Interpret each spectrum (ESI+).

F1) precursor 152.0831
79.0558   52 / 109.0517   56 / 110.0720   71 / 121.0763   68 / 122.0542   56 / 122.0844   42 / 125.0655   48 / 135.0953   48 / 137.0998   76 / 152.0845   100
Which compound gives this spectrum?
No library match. No confident formula. Mass differences fit C2H2O to 110.0720. Small ions: 121.0763 C7H9N2+. Eluted at 600 s.

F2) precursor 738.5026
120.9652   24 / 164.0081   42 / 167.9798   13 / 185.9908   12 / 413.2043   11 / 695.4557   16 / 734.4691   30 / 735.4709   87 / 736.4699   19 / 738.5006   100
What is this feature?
Tentative composition C39H74NNaO8P+. This ion alone may not settle the call. Eluted at 601 s.

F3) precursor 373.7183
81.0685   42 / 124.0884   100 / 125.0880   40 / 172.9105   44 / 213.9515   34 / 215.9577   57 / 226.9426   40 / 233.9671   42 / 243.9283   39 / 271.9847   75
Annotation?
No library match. No confident formula. Eluted at 603 s.

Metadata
Source: Escherichia coli
MS platform: maXis 4G
Preparation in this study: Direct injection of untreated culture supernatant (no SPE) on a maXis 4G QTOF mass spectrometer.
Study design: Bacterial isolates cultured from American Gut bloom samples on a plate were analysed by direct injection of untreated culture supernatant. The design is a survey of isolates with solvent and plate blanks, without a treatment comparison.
Sample metadata: method: direct injection, maXis 4G; setting: American Gut bloom isolates; material: culture supernatant; extract: untreated, no SPE
Dataset: AMG Bloom Attack untreated supernatant
Keywords: bloom, bacteria, cultures
